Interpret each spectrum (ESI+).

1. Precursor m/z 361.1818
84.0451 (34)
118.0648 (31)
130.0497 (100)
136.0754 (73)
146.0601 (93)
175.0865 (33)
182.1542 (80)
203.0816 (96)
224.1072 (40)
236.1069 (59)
By mass alone: 136.0754 C8H10NO+, 130.0497 C5H8NO3+, 84.0451 C4H6NO+. Possible markers: 136.0754 (tyrosine immonium), 84.0451 (glutamate or glutamine fragment). RT = 348 s

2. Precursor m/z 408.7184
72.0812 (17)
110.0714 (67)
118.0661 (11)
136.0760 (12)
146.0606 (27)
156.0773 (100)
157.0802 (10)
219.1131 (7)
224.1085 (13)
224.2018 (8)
By mass alone: 156.0773 C6H10N3O2+, 110.0714 C5H8N3+, 72.0812 C4H10N+. Possible markers: 110.0714 (histidine immonium). RT = 353 s

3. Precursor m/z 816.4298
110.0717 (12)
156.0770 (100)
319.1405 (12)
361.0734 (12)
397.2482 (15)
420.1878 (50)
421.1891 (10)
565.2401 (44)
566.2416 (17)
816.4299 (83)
By mass alone: 156.0770 C6H10N3O2+, 110.0717 C5H8N3+. RT = 353 s

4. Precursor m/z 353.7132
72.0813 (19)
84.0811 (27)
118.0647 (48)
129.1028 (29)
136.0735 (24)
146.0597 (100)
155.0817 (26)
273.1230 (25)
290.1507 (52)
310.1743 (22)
By mass alone: 129.1028 C6H13N2O+, 84.0811 C5H10N+, 72.0813 C4H10N+. Possible markers: 84.0811 (lysine or pipecolate immonium). RT = 355 s

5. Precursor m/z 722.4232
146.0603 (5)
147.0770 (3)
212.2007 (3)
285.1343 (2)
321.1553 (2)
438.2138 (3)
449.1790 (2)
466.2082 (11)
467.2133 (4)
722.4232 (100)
By mass alone: 147.0770 C5H11N2O3+. RT = 357 s

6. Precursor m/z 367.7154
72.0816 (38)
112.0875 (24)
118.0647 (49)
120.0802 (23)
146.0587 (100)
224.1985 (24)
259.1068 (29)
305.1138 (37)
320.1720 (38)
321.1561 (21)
By mass alone: 112.0875 C5H10N3+. RT = 360 s

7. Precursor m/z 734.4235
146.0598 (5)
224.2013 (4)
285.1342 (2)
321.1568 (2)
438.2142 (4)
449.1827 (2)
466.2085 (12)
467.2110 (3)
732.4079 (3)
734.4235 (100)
By mass alone: 146.0598 C9H8NO+. Tentative formulas, best first: C38H60N3O11+, score 0.09. RT = 361 s

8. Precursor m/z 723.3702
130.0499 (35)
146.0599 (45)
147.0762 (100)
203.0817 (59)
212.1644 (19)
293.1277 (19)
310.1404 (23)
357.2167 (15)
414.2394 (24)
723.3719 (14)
By mass alone: 147.0762 C5H11N2O3+, 130.0499 C5H8NO3+. RT = 362 s

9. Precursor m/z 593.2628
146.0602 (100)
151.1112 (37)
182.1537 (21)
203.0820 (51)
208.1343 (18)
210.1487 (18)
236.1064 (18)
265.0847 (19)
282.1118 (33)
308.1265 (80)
Ion formula C34H38N2NaO6+; adduct and structure open. A better scan would help confirm this. RT = 365 s

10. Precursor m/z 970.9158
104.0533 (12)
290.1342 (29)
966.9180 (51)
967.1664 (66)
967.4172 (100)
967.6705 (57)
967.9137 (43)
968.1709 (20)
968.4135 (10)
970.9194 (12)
Unassigned. RT = 429 s

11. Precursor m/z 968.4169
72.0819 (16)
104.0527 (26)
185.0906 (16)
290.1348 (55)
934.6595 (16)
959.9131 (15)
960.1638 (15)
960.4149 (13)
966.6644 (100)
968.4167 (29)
No annotation. RT = 442 s

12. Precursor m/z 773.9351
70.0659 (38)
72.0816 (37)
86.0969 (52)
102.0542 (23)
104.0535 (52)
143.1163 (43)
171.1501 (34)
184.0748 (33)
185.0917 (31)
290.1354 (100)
By mass alone: 86.0969 C5H12N+. RT = 442 s

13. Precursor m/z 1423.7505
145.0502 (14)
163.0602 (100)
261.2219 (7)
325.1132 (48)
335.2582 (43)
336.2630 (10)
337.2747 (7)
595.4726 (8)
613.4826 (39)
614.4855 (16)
By mass alone: 163.0602 C6H11O5+, 145.0502 C6H9O4+. Possible markers: 163.0602 (hexose oxonium). RT = 526 s

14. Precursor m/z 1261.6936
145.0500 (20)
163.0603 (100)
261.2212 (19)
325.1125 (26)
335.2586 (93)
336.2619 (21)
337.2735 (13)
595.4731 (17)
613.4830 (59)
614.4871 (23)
By mass alone: 163.0603 C6H11O5+, 145.0500 C6H9O4+. Possible markers: 163.0603 (hexose oxonium). RT = 540 s

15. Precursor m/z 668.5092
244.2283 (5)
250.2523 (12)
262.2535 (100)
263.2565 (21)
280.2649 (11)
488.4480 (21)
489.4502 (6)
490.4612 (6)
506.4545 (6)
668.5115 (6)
A weak lead: HexCer 32:3;O2, C38H69NO8, [M+H]+. RT = 568 s

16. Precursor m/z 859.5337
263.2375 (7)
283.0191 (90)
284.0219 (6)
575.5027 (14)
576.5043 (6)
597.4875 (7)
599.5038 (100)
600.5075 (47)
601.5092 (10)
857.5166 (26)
Fragments: 599.5038 C39H67O4+, 575.5027 C37H67O4+. Likely formula C45H79O13P ([M+H]+, ion C45H80O13P+). RT = 646 s

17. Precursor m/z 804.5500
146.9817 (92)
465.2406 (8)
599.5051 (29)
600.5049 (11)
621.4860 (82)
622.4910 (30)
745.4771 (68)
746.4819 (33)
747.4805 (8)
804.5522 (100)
Neutral losses: C3H9N to 745.4771. Likely formula C44H80NO8P ([M+Na]+, ion C44H80NNaO8P+). Likely class: Glycerophospholipids. RT = 750 s

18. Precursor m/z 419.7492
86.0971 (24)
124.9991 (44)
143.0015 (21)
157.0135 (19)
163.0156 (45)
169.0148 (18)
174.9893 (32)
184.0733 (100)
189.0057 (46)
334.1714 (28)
By mass alone: 157.0135 C6H5O5+, 86.0971 C5H12N+. RT = 792 s

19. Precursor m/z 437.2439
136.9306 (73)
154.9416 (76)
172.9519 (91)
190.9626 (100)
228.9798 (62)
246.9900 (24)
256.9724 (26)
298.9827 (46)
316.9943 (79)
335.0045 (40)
Unassigned. RT = 795 s

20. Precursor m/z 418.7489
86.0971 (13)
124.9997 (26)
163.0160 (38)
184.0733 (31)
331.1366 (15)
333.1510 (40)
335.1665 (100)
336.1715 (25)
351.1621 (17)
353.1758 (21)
By mass alone: 86.0971 C5H12N+. RT = 797 s

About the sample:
Source given for the study: food metagenome
Instrument: maXis
Study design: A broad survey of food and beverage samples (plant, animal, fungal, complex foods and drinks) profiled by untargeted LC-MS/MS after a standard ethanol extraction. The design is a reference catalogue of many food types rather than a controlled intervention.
Material: Lentils_dry_cooked_NS_as_to_fat_added_in_cooking
Extract: ethanol-water (19:1)
Food category: food_source_plant
Method: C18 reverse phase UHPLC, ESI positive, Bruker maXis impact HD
Setting: solid material, frozen
Project: GFOP - Food - Beverage - Data set 1
Keywords: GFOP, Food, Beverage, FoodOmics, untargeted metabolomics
